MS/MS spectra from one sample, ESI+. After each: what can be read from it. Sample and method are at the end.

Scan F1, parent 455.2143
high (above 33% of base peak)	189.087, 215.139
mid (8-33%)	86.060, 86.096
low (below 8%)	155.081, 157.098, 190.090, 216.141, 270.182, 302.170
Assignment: Best ion formula, uncertain: C20H31N4O8+. Confidence 0.81. RT 2.1 min.
Assigned peaks: 86.060 = C4H8NO+; 86.096 = C5H12N+; 189.087 = C7H13N2O4+; 215.139 = C10H19N2O3+; 302.170 = C13H24N3O5+

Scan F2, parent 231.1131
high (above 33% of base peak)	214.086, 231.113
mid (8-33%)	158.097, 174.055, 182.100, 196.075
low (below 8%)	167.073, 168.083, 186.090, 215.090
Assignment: Ion C13H15N2O2+, likely [M+H]+ of C13H14N2O2; structure open. Confidence 0.73. RT 2.2 min.
Assigned peaks: 158.097 = C11H12N+; 174.055 = C10H8NO2+; 186.090 = C12H12NO+; 196.075 = C13H10NO+; 214.086 = C13H12NO2+; 231.113 = C13H15N2O2+ (precursor)

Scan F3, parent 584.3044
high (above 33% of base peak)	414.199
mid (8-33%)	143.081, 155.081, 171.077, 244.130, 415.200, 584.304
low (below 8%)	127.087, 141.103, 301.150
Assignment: Best ion formula, uncertain: C25H42N7O9+. Confidence 0.64. RT 2.1 min.
Assigned peaks: 127.087 = C6H11N2O+; 141.103 = C7H13N2O+; 143.081 = C6H11N2O2+; 155.081 = C7H11N2O2+; 171.077 = C7H11N2O3+; 244.130 = C11H14N7+; 414.199 = C17H28N5O7+; 584.304 = C25H42N7O9+ (precursor)

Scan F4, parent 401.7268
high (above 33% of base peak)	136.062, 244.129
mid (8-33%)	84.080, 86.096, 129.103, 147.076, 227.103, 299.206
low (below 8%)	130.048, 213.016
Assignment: Small ions: 136.062 C5H6N5+, 129.103 C6H13N2O+, 86.096 C5H12N+, 84.080 C5H10N+. Often a marker: 136.062 (protonated adenine), 86.096 (leucine or isoleucine immonium), 84.080 (lysine or pipecolate immonium); isomers are possible. RT 2.2 min.

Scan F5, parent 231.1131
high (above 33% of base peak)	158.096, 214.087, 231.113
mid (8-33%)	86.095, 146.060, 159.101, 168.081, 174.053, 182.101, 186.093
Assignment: Ion formula C13H15N2O2+; adduct and structure open. RT 2.2 min.

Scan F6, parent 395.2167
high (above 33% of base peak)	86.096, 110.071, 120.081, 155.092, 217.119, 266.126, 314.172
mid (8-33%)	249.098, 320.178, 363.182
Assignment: Small ions: 110.071 C5H8N3+, 86.096 C5H12N+. Often a marker: 110.071 (histidine immonium), 86.096 (leucine or isoleucine immonium); isomers are possible. RT 2.2 min.

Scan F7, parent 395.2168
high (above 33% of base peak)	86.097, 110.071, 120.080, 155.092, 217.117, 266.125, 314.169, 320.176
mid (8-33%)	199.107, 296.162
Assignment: Small ions: 155.092 C6H11N4O+, 110.071 C5H8N3+. Often a marker: 110.071 (histidine immonium); isomers are possible. RT 2.2 min.

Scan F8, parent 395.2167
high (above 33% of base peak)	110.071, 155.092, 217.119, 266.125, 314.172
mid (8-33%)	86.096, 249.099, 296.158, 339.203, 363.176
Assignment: Small ions: 155.092 C6H11N4O+, 110.071 C5H8N3+, 86.096 C5H12N+. Often a marker: 110.071 (histidine immonium), 86.096 (leucine or isoleucine immonium); isomers are possible. RT 2.1 min.

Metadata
Organism listed for the study: Homo sapiens
Acquired on: maXis
This injection: method: C18 reverse phase, positive ESI, maXis Impact HD; material: culture supernatant; strain: Pseudomonas sp. 2 1 26; setting: aerobic; medium: reinforced clostridial medium; extract: SPE, 100% methanol elution
Project: HMP cultures full set
